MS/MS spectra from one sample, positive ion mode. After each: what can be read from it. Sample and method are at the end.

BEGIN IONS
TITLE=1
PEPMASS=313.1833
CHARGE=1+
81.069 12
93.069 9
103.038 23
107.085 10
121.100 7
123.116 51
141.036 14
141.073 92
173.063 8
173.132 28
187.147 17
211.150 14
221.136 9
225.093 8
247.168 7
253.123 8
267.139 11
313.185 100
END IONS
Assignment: Ranked ion formulas (unconfirmed): C17H29O3S+ (81% of fragment height). Under C17H29O3S+: main product ions: 267.139 C15H23O2S+, 247.168 C16H23O2+, 225.093 C12H17O2S+, 211.150 C13H23S+, 187.147 C14H19+, 173.132 C13H17+, 173.063 C8H13O2S+, 141.073 C8H13S+, 141.036 C7H9OS+, 123.116 C9H15+, 121.100 C9H13+, 107.085 C8H11+, 103.038 C4H7O3+, 93.069 C7H9+, 81.069 C6H9+. Retention 4.2 min.

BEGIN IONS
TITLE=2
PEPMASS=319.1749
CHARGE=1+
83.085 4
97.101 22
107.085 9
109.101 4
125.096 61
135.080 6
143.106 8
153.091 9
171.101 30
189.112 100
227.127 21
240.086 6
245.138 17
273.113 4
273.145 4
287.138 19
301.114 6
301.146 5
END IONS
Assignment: Ranked ion formulas (unconfirmed): C15H27O7+ (73% of fragment height). Top candidate: [M+H]+ of C15H26O7. Under C15H27O7+: main product ions: 245.138 C12H21O5+, 227.127 C12H19O4+, 189.112 C9H17O4+, 171.101 C9H15O3+, 153.091 C9H13O2+, 143.106 C8H15O2+, 135.080 C9H11O+, 125.096 C8H13O+, 107.085 C8H11+, 97.101 C7H13+. Retention 4.1 min.

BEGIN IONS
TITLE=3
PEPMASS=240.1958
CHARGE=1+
69.070 30 C5H9+ (loss of C9H17NO2)
86.060 4 C4H8NO+ (loss of C10H18O)
87.044 7 C4H7O2+ (loss of C10H19N)
98.060 3
104.070 75 C4H10NO2+ (loss of C10H16)
116.070 9 C5H10NO2+ (loss of C9H16)
170.117 13 C9H16NO2+ (loss of C5H10)
172.133 75 C9H18NO2+ (loss of C5H8)
180.101 3
222.111 3
240.195 100 C14H26NO2+ precursor
END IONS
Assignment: Likely formula C14H25NO2 ([M+H]+, ion C14H26NO2+). Retention 4.2 min.
Chance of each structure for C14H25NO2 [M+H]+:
- 0.11 CC(C)=CCN(CC=C(C)C)CCCC(=O)O (in silico)
- 0.89 none of these

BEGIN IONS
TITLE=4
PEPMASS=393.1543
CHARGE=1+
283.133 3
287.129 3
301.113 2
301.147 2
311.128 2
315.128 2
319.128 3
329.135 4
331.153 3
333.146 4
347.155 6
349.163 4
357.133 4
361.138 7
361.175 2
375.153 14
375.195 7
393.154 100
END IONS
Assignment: Ion formula C20H25O8+; adduct and structure open. A better scan would help confirm this. Retention 4.1 min.

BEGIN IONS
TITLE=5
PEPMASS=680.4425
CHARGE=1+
87.044 13 C4H7O2+
89.059 100 C4H9O2+
107.070 6 C4H11O3+
131.070 6 C6H11O3+
133.085 89 C6H13O3+
175.096 3
177.112 18 C8H17O4+
END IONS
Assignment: Likely formula C30H62O15 ([M+NH4]+, ion C30H66NO15+). Class: Organooxygen compounds. Retention 4.3 min.
Chance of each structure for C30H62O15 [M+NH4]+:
- 0.43 CCOCCOCCOCCOCCOCCOCCOCCOCCOCCOCCOCCOCCOCCOCCO
- 0.17 OCCOCCOCCOCCOCCOCCOCCCCOCCOCCOCCOCCOCCOCCOCCO
- 0.40 none of these

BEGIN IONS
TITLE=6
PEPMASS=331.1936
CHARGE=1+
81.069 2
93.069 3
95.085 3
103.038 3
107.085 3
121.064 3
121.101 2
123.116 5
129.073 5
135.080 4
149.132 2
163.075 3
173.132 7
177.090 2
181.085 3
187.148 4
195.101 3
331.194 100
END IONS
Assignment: Ranked ion formulas (unconfirmed): C17H31O4S+ (100% of fragment height). Top candidate: [M+H]+ of C17H30O4S. Under C17H31O4S+: fragments: 195.101 C11H15O3+, 187.148 C14H19+, 181.085 C10H13O3+, 177.090 C11H13O2+, 173.132 C13H17+, 163.075 C10H11O2+, 149.132 C11H17+, 135.080 C9H11O+, 129.073 C7H13S+, 123.116 C9H15+, 121.101 C9H13+, 121.064 C8H9O+, 107.085 C8H11+, 103.038 C4H7O3+, 95.085 C7H11+, 93.069 C7H9+, 81.069 C6H9+. Retention 4.6 min.

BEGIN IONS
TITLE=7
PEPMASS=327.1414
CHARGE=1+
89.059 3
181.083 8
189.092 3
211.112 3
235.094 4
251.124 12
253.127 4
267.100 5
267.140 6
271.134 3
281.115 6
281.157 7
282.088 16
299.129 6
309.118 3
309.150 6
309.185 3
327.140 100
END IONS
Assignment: Precursor loses C6H10O4 to 181.083. Low-mass fragments fit 89.059 C4H9O2+. Retention 4.3 min.

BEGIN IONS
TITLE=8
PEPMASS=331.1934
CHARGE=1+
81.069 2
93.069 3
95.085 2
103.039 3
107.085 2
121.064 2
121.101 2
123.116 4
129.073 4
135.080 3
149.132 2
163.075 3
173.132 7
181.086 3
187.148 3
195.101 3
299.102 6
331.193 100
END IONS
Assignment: Low-mass fragments fit 173.132 C13H17+, 149.132 C11H17+, 123.116 C9H15+, 121.101 C9H13+, 121.064 C8H9O+, 107.085 C8H11+, 103.039 C4H7O3+, 95.085 C7H11+, 93.069 C7H9+, 81.069 C6H9+. Retention 4.3 min.

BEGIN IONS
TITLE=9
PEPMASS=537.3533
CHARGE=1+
156.101 100 C8H14NO2+
266.174 5 C15H24NO3+
346.237 22 C21H32NO3+ (loss of C8H17NO4)
364.247 10 C21H34NO4+ (loss of C8H15NO3)
475.351 21 C28H47N2O4+ (loss of CH2O3)
519.343 17
537.352 71 C29H49N2O7+ precursor
END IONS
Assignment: Tentative composition C29H49N2O7+. Retention 4.4 min.

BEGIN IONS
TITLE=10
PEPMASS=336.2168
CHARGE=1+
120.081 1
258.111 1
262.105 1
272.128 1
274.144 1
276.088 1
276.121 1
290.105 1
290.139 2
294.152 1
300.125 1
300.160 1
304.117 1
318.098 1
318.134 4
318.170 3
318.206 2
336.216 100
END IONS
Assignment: Likely calcium adduct ion: CaC13H34N3O4+. Retention 4.0 min.

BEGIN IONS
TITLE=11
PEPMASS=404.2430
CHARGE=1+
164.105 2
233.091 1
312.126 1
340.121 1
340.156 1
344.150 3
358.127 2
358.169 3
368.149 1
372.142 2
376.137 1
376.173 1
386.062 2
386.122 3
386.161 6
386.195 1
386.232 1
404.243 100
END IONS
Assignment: Likely calcium adduct ion: CaC17H38N3O5+. Retention 4.3 min.

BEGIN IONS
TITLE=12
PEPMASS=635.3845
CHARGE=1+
87.043 16 C4H7O2+
89.059 100 C4H9O2+ from *CCOCCO
107.070 7 C4H11O3+ from *OCCOCCO
131.069 5 C6H11O3+
133.085 77 C6H13O3+ from *CCOCCOCCO
177.111 12 C8H17O4+ from *CCOCCOCCOCCO
END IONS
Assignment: Likely HO-PEG14-OH, OCCOCCOCCOCCOCCOCCOCCOCCOCCOCCOCCOCCOCCOCCO (C28H58O15, [M+H]+). Class: Organooxygen compounds. Retention 4.3 min.
Chance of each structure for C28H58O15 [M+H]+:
- 0.83 HO-PEG14-OH, OCCOCCOCCOCCOCCOCCOCCOCCOCCOCCOCCOCCOCCOCCO
- 0.17 none of these

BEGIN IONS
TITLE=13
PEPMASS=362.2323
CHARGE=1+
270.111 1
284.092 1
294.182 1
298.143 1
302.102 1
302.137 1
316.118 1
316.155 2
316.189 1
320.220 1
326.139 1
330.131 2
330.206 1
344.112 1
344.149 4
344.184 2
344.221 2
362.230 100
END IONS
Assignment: Tentative composition C21H32NO4+. Retention 4.6 min.

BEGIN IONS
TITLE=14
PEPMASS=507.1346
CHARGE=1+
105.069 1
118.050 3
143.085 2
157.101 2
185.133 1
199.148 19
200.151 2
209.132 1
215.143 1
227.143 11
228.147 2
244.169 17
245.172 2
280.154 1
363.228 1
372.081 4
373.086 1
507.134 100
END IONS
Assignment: Low-mass fragments fit 157.101 C12H13+, 143.085 C11H11+, 118.050 C4H8NO3+. Retention 4.0 min.

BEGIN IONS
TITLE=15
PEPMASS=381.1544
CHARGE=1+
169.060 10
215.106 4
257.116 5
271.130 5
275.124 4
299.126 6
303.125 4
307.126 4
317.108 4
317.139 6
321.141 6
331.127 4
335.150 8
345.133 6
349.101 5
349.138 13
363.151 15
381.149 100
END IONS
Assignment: Precursor loses 2 H2O to 345.133. Low-mass fragments fit 169.060 C7H9N2O3+. Retention 4.1 min.

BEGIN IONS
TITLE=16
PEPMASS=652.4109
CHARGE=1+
87.044 16 C4H7O2+
89.059 100 C4H9O2+ from *CCOCCO
103.038 7 C4H7O3+
107.069 11 C4H11O3+ from *OCCOCCO
132.829 7
133.085 96 C6H13O3+ from *CCOCCOCCO
177.112 24 C8H17O4+ from *CCOCCOCCOCCO
231.927 7
317.107 7 C10H21O11+
321.813 6
329.697 7
375.199 7
375.246 7
543.783 6
546.542 7
547.872 6
555.675 6
604.496 8
END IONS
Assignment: Likely HO-PEG14-OH, OCCOCCOCCOCCOCCOCCOCCOCCOCCOCCOCCOCCOCCOCCO (C28H58O15, [M+NH4]+). Class: Organooxygen compounds. Retention 4.3 min.
Chance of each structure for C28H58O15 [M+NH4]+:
- 0.81 HO-PEG14-OH, OCCOCCOCCOCCOCCOCCOCCOCCOCCOCCOCCOCCOCCOCCO
- 0.19 none of these

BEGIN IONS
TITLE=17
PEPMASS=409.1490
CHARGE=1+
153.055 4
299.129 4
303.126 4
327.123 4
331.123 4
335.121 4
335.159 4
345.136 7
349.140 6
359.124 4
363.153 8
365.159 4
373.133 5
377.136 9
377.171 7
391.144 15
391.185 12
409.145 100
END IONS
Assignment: Precursor loses CO2 to 365.159. Retention 3.9 min.

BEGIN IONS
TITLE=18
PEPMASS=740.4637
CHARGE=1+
75.939 3
87.044 19 C4H7O2+
89.059 96 C4H9O2+ from *CCOCCO
107.069 7 C4H11O3+ from *OCCOCCO
131.069 8 C6H11O3+
133.085 100 C6H13O3+ from *CCOCCOCCO
175.095 3
177.112 17 C8H17O4+ from *CCOCCOCCOCCO
END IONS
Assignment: Likely HO-PEG16-OH, OCCOCCOCCOCCOCCOCCOCCOCCOCCOCCOCCOCCOCCOCCOCCOCCO (C32H66O17, [M+NH4]+). Class: Organooxygen compounds. Retention 4.6 min.
Chance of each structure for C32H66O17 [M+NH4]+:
- 0.82 HO-PEG16-OH, OCCOCCOCCOCCOCCOCCOCCOCCOCCOCCOCCOCCOCCOCCOCCOCCO
- 0.18 none of these

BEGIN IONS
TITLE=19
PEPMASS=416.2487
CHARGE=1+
87.044 3 C4H7O2+
89.059 20 C4H9O2+
104.107 5
117.054 67 C5H9O3+
131.070 3 C6H11O3+
132.102 3
133.086 21 C6H13O3+
161.080 9 C7H13O4+
177.112 5 C8H17O4+
212.144 2
274.108 2
398.165 5
416.249 100 C17H38NO10+ precursor
END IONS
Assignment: Tentatively COC(=O)COCCOCCOCCOCCOCCOCCOCCO (C17H34O10, [M+NH4]+). Class: Carboxylic acids and derivatives. Retention 3.9 min.
Chance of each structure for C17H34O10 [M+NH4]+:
- 0.68 COC(=O)COCCOCCOCCOCCOCCOCCOCCO
- 0.04 O=C(O)CCOCCOCCOCCOCCOCCOCCOCCO
- 0.28 none of these

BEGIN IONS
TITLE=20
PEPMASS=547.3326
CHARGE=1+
87.043 10 C4H7O2+
89.059 100 C4H9O2+ from *CCOCCO
97.064 7 C6H9O+
103.038 7 C4H7O3+
107.085 8 C8H11+
121.064 10 C8H9O+
133.085 76 C6H13O3+ from *CCOCCOCCO
145.049 10 C6H9O4+
173.095 11 C12H13O+
177.111 12 C8H17O4+ from *CCOCCOCCOCCO
231.100 11
285.118 20
335.668 7
485.178 15
497.156 7
511.154 7
529.167 18
529.215 15
END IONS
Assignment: Likely dodecaethylene glycol, OCCOCCOCCOCCOCCOCCOCCOCCOCCOCCOCCOCCO (C24H50O13, [M+H]+). Class: Organooxygen compounds. Retention 4.0 min.
Chance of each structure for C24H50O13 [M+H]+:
- 0.83 dodecaethylene glycol, OCCOCCOCCOCCOCCOCCOCCOCCOCCOCCOCCOCCO
- 0.05 OCCOCCOCCOCCOCCOCCCCOCCOCCOCCOCCOCCOO
- 0.12 none of these

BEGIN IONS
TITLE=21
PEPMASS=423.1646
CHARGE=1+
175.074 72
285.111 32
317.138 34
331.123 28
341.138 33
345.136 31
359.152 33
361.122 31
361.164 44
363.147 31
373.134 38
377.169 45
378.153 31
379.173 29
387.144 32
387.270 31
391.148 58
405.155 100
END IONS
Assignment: Precursor loses CO2 to 379.173. Retention 4.4 min.

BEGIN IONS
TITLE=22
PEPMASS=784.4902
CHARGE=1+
87.044 19 C4H7O2+
89.059 100 C4H9O2+ from *CCOCCO
107.070 7 C4H11O3+ from *OCCOCCO
131.070 6 C6H11O3+
133.086 81 C6H13O3+ from *CCOCCOCCO
175.096 3
177.112 15 C8H17O4+ from *CCOCCOCCOCCO
END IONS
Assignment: Likely HO-PEG17-OH, OCCOCCOCCOCCOCCOCCOCCOCCOCCOCCOCCOCCOCCOCCOCCOCCOCCO (C34H70O18, [M+NH4]+). Class: Organooxygen compounds. Retention 4.6 min.
Chance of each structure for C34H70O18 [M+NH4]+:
- 0.87 HO-PEG17-OH, OCCOCCOCCOCCOCCOCCOCCOCCOCCOCCOCCOCCOCCOCCOCCOCCOCCO
- 0.13 none of these

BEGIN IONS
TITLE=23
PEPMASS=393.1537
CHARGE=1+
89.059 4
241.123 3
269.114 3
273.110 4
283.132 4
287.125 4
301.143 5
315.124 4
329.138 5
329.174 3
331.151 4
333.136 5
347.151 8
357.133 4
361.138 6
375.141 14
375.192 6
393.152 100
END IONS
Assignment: Ion formula C20H25O8+; adduct and structure open. A better scan would help confirm this. Retention 4.6 min.

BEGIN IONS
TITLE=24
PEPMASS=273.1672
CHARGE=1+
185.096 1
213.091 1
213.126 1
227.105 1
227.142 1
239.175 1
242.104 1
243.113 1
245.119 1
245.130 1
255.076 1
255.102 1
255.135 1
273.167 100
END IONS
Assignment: Ion formula C12H26NaO5+; adduct and structure open. Another ion of the same compound would help confirm this. Retention 4.2 min.

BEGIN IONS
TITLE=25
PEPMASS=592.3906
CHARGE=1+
68.997 5 C3HO2+
87.043 15 C4H7O2+
89.059 96 C4H9O2+
103.038 9 C4H7O3+
133.085 100 C6H13O3+
176.863 4
177.112 22 C8H17O4+
178.805 5
179.050 5
201.239 5
453.488 5
496.182 5
528.060 5
538.163 5
556.183 5
574.163 5
END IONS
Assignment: Likely formula C26H54O13 ([M+NH4]+, ion C26H58NO13+). Class: Organooxygen compounds. Retention 4.0 min.
Chance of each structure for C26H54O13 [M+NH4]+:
- 0.30 CCOCCOCCOCCOCCOCCOCCOCCOCCOCCOCCOCCOCCO
- 0.05 OCCOCCOCCOCCOCCOCCCCOCCOCCOCCOCCOCCOCCO
- 0.65 none of these

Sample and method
Source given for the study: environmental samples
Instrument: LTQ Orbitrap Elite
Study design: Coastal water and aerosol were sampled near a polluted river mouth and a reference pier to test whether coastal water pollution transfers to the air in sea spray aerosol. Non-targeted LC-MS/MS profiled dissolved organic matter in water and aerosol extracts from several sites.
Method: LC-MS/MS positive mode, LTQ Orbitrap Elite
Setting: pier ocean water
Material: seawater or river water
Extract: PPL solid-phase extraction
Latitude and longitude as deposited: 32.87 N, 117.26 W
Data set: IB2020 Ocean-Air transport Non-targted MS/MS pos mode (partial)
Keywords: Non-targted MS/MS, DOM, Aerosols, Anthropogenic pollution
